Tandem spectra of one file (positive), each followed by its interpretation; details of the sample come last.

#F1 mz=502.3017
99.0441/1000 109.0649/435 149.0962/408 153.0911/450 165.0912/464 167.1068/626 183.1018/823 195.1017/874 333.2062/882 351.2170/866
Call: Low-mass fragments fit 109.0649 C7H9O+, 99.0441 C5H7O2+. Candidate ion formulas, none certain: C25H44NO9+ (score 0.63, explains 89%). Observed at 6.4 min.

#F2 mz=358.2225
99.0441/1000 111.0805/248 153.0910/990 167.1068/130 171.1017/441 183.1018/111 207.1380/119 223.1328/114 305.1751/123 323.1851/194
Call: Losses from the precursor: H2O + NH3 to 323.1851. Likely formula C18H28O6 ([M+NH4]+, ion C18H32NO6+). This scan alone may not settle the call. Confidence 0.92. Observed at 7.0 min.

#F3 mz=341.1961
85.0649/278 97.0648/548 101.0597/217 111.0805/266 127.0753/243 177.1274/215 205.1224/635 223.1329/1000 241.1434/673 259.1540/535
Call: Likely formula C18H28O6 ([M+H]+, ion C18H29O6+). Confidence 0.86. Observed at 7.1 min.

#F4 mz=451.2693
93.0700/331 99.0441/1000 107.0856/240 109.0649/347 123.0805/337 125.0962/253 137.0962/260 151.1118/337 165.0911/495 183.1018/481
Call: Low-mass fragments fit 151.1118 C10H15O+, 109.0649 C7H9O+, 107.0856 C8H11+, 99.0441 C5H7O2+, 93.0700 C7H9+. Candidate ion formulas, none certain: C25H39O7+ (score 0.87, explains 100%). If right, neutral C25H38O7, [M+H]+. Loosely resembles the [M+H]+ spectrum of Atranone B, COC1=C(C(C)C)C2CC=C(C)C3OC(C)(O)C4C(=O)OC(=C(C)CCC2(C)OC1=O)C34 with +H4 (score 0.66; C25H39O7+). Observed at 7.4 min.

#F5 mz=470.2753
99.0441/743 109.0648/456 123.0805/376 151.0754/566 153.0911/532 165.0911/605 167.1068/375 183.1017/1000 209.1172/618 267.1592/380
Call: Likely formula C24H36O8 ([M+NH4]+, ion C24H40NO8+). Confidence 0.80. Observed at 8.3 min.

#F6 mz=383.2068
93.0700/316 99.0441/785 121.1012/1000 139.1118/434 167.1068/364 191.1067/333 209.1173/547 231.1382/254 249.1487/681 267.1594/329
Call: Likely formula C20H30O7 ([M+H]+, ion C20H31O7+). Confidence 0.87. Observed at 8.4 min.

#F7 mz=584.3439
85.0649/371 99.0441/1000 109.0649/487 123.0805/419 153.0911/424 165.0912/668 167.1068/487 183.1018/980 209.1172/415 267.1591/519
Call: Low-mass fragments fit 109.0649 C7H9O+, 99.0441 C5H7O2+, 85.0649 C5H9O+. Candidate ion formulas, none certain: C30H50NO10+ (score 0.53, explains 100%). Observed at 8.7 min.

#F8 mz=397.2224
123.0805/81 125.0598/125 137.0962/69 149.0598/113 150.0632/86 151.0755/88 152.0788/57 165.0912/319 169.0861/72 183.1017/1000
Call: Likely formula C21H32O7 ([M+H]+, ion C21H33O7+). Confidence 0.72. Observed at 9.0 min.

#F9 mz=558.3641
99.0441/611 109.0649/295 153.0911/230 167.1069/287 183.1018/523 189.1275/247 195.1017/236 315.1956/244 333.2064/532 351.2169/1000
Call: Ion formula probably C29H52NO9+. Another ion of the same compound would help confirm this. Confidence 0.79. Observed at 9.1 min.

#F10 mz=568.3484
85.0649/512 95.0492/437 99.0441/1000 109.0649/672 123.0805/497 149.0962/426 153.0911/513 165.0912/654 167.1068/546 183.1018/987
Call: Likely formula C30H46O9 ([M+NH4]+, ion C30H50NO9+). Confidence 0.80. Observed at 9.8 min.

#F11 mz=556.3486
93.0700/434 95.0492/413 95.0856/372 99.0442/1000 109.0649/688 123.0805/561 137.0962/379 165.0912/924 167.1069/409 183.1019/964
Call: Ion formula probably C29H50NO9+. Another ion of the same compound would help confirm this. Confidence 0.87. Observed at 9.9 min.

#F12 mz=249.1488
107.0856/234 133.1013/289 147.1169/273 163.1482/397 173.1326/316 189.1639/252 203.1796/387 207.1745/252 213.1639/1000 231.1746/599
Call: Losses from the precursor: C3H2O3 to 163.1482. Ion formula C15H21O3+; adduct and structure open. Confidence 0.94. Observed at 10.0 min.

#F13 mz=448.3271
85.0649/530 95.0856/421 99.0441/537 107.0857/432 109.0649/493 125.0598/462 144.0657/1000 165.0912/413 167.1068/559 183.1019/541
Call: Ion formula probably C23H46NO7+. Confidence 0.54. Observed at 10.1 min.

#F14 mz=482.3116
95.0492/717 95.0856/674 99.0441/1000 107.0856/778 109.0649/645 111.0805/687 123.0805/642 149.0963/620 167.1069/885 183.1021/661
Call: Likely formula C26H40O7 ([M+NH4]+, ion C26H44NO7+). Confidence 0.89. Observed at 10.4 min.

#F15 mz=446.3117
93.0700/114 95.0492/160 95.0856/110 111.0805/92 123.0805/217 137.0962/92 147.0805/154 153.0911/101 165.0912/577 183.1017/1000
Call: Likely formula C23H40O7 ([M+NH4]+, ion C23H44NO7+). Confidence 0.88. Observed at 10.4 min.

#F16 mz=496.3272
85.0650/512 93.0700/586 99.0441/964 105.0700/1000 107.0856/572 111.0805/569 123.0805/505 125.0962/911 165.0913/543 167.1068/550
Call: Likely formula C27H42O7 ([M+NH4]+, ion C27H46NO7+). Confidence 0.78. Observed at 10.6 min.

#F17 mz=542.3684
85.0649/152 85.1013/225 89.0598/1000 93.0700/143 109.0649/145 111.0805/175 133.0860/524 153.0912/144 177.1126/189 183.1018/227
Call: Ion formula probably C29H52NO8+. Confidence 0.57. Observed at 10.7 min.

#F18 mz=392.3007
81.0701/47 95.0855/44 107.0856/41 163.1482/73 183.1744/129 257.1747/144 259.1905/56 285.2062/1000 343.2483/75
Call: Ion formula C20H42NO6+; adduct and structure open. This scan alone may not settle the call. Much of the strong signal is not assigned to this ion. Observed at 10.8 min.

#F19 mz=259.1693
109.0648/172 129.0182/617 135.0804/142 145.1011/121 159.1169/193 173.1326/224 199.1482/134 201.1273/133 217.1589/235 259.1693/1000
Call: Losses from the precursor: C2H2O to 217.1589, C2H4O2 to 199.1482. Ion formula C17H23O2+; adduct and structure open. Confidence 0.97. Observed at 10.8 min.

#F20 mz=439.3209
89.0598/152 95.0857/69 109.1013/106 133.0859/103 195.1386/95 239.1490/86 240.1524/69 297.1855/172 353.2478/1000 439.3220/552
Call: Ion formula probably C29H43O3+. Confidence 0.65. Observed at 11.2 min.

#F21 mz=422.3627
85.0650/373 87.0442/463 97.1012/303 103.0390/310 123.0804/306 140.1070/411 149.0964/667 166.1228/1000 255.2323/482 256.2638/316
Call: Likely formula C26H47NO3 ([M+H]+, ion C26H48NO3+). Confidence 0.80. Observed at 11.3 min.

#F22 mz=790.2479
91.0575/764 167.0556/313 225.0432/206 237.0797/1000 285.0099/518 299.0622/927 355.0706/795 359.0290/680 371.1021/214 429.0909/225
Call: Likely siloxane background ion. Confidence 0.95. Observed at 11.4 min.

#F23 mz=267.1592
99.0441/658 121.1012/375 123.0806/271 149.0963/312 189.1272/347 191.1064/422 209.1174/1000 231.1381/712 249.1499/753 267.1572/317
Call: Losses from the precursor: H2O to 249.1499, 2 H2O to 231.1381. Likely formula C15H22O4 ([M+H]+, ion C15H23O4+). Confidence 0.79. Observed at 11.9 min.

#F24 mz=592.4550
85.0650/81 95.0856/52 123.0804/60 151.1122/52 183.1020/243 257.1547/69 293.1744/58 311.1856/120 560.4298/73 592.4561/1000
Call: Losses from the precursor: CH4O to 560.4298. Ion formula probably C33H63NNaO6+. Another ion of the same compound would help confirm this. Confidence 0.81. Observed at 12.0 min.

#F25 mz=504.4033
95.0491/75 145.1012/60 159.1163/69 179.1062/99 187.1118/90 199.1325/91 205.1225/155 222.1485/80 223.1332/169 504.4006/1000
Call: Ion formula probably C29H55NNaO4+. Another ion of the same compound would help confirm this. Confidence 0.72. Observed at 12.1 min.

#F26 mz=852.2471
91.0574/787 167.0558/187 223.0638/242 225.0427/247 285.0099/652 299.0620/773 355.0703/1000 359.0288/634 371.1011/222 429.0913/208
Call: Likely siloxane background ion. Confidence 0.95. Observed at 12.8 min.

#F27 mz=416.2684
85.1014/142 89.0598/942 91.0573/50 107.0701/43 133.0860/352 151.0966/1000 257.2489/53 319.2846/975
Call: [M+NH4]+ of C18H38O7S; a weak lead is 2-[2-(2-dodecoxyethoxy)ethoxy]ethyl hydrogen sulfate, CCCCCCCCCCCCOCCOCCOCCOS(=O)(=O)O or something close to it. Class: Organic sulfuric acids and derivatives. Confidence 0.52. Observed at 13.1 min.
Possible structures for C18H38O7S [M+NH4]+ (probability): 2-[2-(2-dodecoxyethoxy)ethoxy]ethyl hydrogen sulfate, CCCCCCCCCCCCOCCOCCOCCOS(=O)(=O)O, p=0.40; not listed, p=0.60

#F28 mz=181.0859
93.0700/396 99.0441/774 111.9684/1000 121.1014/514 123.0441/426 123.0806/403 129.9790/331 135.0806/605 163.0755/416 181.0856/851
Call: Losses from the precursor: H2O to 163.0755. Ion formula C10H13O3+; adduct and structure open. Confidence 1.00. Observed at 13.4 min.

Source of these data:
Source given for the study: environmental samples
MS platform: Q Exactive
Study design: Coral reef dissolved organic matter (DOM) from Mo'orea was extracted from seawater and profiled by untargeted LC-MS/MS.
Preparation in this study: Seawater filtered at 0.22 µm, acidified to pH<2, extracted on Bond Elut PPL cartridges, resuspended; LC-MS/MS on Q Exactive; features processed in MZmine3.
Method: Q Exactive LC-MS/MS, PPL extract
Setting: coral reef, Mo'orea
Material: seawater DOM (PPL extract)
Project: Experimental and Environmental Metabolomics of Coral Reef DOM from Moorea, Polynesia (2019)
